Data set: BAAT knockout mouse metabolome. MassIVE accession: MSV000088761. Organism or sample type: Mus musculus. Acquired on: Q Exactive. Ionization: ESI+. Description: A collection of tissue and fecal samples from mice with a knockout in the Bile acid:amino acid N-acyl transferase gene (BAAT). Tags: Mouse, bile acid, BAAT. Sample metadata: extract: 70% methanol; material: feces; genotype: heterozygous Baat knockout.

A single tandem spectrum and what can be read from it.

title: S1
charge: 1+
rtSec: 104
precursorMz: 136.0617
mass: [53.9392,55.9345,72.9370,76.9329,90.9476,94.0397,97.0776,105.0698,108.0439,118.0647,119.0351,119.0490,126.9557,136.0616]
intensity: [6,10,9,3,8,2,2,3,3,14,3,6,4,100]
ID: Tentative composition C5H6N5+.
